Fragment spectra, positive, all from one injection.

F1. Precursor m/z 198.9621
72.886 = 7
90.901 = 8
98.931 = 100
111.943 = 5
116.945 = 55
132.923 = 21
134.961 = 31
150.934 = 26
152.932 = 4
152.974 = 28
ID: Likely inorganic or metal-containing ion. Observed at 4.6 min.

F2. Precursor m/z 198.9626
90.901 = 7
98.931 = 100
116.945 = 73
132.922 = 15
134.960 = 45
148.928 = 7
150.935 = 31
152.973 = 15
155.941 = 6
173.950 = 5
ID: Likely inorganic or metal-containing ion. Observed at 4.5 min.

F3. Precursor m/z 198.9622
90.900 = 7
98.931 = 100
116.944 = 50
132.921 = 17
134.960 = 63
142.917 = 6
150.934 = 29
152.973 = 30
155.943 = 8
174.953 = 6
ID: Likely inorganic or metal-containing ion. Observed at 4.4 min.

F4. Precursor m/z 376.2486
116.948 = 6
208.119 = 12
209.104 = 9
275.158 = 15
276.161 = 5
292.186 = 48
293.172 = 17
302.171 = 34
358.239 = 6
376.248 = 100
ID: Tentative formulas, best first: C17H34N3O6+ 0.09. Observed at 4.5 min.

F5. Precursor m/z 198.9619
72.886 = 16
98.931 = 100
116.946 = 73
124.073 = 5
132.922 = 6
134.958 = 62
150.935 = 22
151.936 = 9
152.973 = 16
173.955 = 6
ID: Likely inorganic or metal-containing ion. Observed at 4.4 min.

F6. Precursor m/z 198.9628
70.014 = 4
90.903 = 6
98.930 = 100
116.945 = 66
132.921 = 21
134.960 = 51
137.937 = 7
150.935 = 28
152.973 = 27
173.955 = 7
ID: Likely inorganic or metal-containing ion. Observed at 4.5 min.

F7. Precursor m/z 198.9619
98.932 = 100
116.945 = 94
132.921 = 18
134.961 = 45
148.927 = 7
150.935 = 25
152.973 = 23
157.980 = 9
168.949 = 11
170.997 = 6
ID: Likely inorganic or metal-containing ion. Observed at 4.6 min.

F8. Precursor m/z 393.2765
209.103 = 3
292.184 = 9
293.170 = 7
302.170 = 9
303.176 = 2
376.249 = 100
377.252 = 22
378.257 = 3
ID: Losses from the precursor: NH3 to 376.249. Tentative formulas, best first: C22H37N2O4+ 0.77. Observed at 4.5 min.

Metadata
Species: Paenibacillus peoriae
Mass spectrometer: impact HD
Medium: DSMZ medium 830
Strain: DSM 8320
Extract: methanol
Setting: growth temperature 28 C
Title: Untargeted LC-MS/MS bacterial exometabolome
